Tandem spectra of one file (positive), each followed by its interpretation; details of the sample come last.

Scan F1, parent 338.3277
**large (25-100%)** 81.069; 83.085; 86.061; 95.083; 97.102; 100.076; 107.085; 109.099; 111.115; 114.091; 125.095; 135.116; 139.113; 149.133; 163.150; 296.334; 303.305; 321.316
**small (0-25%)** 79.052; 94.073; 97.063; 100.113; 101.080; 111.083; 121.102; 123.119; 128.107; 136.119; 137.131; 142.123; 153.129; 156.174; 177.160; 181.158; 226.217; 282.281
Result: Small ions: 121.102 C9H13+, 97.102 C7H13+, 86.061 C4H8NO+, 83.085 C6H11+, 81.069 C6H9+. Eluted at 384 s.

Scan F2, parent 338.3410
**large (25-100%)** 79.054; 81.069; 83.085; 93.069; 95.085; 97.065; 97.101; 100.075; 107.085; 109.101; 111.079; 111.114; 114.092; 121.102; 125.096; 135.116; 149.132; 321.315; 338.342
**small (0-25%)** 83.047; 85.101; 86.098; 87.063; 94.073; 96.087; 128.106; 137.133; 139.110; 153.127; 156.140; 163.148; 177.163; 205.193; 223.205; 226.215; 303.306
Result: Ion C22H44NO+, likely [M+H]+ of C22H43NO; structure open. Likely class: Fatty Acyls. Estimated probability 0.96. Eluted at 386 s.
Peak assignments: 79.054 = C6H7+; 81.069 = C6H9+; 83.085 = C6H11+; 85.101 = C6H13+; 93.069 = C7H9+; 95.085 = C7H11+; 97.065 = C6H9O+; 97.101 = C7H13+; 100.075 = C5H10NO+; 107.085 = C8H11+; 109.101 = C8H13+; 114.092 = C6H12NO+; 121.102 = C9H13+; 125.096 = C8H13O+; 128.106 = C7H14NO+; 135.116 = C10H15+; 137.133 = C10H17+; 149.132 = C11H17+ (C11H27NO lost); 153.127 = C10H17O+ (C12H27N lost); 163.148 = C12H19+ (C10H25NO lost); 177.163 = C13H21+ (C9H23NO lost); 223.205 = C15H27O+ (C7H17N lost); 303.306 = C22H39+ (H2O + NH3 lost); 321.315 = C22H41O+ (NH3 lost); 338.342 = C22H44NO+ (precursor)

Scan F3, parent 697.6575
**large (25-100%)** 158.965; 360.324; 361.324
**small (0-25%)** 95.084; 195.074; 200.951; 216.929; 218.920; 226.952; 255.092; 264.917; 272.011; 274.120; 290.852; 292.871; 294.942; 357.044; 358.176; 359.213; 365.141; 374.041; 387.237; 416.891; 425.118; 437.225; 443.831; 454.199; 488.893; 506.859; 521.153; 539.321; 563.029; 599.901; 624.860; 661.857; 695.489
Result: Composition C44H86N2NaO2+; not identified further. This scan alone may not settle the call. Eluted at 388 s.

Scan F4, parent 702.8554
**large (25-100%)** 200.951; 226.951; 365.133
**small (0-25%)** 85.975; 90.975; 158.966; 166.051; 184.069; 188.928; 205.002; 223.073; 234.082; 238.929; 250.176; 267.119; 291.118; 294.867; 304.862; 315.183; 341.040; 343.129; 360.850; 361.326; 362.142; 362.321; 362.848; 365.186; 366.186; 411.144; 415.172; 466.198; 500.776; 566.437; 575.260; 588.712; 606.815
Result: Reads as salt cluster ion (C7H14O21P2Na9+). This scan alone may not settle the call. Estimated probability 0.80. Eluted at 388 s.

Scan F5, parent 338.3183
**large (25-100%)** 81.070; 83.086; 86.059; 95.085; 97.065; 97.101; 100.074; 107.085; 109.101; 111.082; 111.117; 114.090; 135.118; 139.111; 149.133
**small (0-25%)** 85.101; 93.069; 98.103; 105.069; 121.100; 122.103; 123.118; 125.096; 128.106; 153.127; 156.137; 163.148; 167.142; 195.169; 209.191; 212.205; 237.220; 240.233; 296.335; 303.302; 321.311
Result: Small ions: 149.133 C11H17+, 123.118 C9H15+, 111.117 C8H15+, 109.101 C8H13+, 107.085 C8H11+, 97.101 C7H13+, 97.065 C6H9O+, 95.085 C7H11+, 93.069 C7H9+, 86.059 C4H8NO+, 85.101 C6H13+, 83.086 C6H11+, 81.070 C6H9+. Eluted at 394 s.

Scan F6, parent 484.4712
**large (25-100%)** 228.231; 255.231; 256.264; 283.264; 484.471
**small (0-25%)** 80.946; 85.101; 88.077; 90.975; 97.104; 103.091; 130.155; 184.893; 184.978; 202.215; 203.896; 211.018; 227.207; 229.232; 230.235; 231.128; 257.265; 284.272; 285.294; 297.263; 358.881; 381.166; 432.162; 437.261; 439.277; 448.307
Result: Best ion formula, uncertain: C30H62NO3+. Estimated probability 0.60. Eluted at 397 s.
Peak assignments: 85.101 = C6H13+; 228.231 = C14H30NO+; 255.231 = C16H31O2+; 256.264 = C16H34NO+; 283.264 = C18H35O2+; 484.471 = C30H62NO3+ (precursor)

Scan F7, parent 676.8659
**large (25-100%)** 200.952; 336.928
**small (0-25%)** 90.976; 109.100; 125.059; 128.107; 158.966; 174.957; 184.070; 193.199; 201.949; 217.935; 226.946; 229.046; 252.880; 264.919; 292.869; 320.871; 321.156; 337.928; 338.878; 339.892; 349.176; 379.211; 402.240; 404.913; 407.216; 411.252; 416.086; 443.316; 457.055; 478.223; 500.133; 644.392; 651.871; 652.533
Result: Likely inorganic or metal-containing ion. This scan alone may not settle the call. Estimated probability 0.78. Eluted at 398 s.

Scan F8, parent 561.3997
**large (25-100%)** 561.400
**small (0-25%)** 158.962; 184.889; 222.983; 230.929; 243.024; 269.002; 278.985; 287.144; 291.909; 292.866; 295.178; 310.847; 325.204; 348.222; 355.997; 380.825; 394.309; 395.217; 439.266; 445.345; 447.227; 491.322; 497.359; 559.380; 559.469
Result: Best ion formula, uncertain: C28H58NaO9+. This scan alone may not settle the call. Eluted at 401 s.

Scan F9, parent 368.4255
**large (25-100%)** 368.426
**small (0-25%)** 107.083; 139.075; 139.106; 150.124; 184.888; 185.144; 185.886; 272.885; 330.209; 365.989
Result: Best ion formula, uncertain: C25H54N+. Eluted at 401 s.

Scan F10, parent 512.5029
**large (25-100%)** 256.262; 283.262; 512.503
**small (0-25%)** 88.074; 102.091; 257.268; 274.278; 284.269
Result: Composition C32H66NO3+; not identified further. This scan alone may not settle the call. Estimated probability 0.94. Eluted at 403 s.
Peak assignments: 102.091 = C5H12NO+; 256.262 = C16H34NO+; 283.262 = C18H35O2+; 512.503 = C32H66NO3+ (precursor)

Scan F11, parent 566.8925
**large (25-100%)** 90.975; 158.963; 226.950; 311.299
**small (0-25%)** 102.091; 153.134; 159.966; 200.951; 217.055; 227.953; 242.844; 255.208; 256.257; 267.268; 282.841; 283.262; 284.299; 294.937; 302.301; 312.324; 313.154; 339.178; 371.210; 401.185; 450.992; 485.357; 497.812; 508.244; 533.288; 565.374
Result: Likely inorganic or metal-containing ion. This scan alone may not settle the call. Estimated probability 0.52. Eluted at 405 s.

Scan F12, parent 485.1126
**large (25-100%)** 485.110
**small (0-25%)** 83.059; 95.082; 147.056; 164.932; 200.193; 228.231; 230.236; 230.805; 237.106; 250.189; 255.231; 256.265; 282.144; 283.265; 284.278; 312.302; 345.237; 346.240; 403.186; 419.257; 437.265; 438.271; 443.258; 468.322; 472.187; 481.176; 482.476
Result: Best ion formula, uncertain: C23H21F3N2NaO3S+. Another ion of the same compound would help confirm this. Eluted at 408 s.

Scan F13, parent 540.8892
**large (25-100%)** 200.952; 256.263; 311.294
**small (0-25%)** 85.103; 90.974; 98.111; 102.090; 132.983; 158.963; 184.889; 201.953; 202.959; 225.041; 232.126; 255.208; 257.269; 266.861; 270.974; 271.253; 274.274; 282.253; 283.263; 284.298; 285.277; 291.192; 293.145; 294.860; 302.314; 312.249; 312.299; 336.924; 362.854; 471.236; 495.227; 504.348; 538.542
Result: Likely inorganic or metal-containing ion. This scan alone may not settle the call. Estimated probability 0.78. Eluted at 408 s.

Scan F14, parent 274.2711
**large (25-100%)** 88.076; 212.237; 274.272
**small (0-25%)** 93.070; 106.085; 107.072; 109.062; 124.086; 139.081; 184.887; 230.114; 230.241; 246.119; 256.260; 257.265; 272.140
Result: Losses from the precursor: H2O to 256.260. Eluted at 410 s.

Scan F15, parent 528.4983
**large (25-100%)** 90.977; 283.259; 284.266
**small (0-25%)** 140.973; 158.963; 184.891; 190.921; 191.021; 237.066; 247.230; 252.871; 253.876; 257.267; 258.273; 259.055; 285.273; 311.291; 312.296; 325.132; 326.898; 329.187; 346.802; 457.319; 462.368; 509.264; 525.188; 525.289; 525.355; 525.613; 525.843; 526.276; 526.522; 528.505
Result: Best ion formula, uncertain: C32H66NO4+. This scan alone may not settle the call. Much of the strong signal is not assigned to this ion. Eluted at 410 s.

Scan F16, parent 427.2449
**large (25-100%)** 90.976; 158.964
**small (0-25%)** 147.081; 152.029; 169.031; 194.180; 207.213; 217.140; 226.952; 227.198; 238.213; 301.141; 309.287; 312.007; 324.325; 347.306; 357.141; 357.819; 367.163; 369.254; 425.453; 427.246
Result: Best ion formula, uncertain: C24H36NaO5+. This scan alone may not settle the call. Much of the strong signal is not assigned to this ion. Eluted at 411 s.

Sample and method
MS platform: maXis
Run type: medium control
Medium: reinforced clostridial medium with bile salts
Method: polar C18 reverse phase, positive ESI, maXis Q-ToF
Time: 72 h anaerobic incubation
Extract: methanol
Strain: Enterococcus faecium 503
Study: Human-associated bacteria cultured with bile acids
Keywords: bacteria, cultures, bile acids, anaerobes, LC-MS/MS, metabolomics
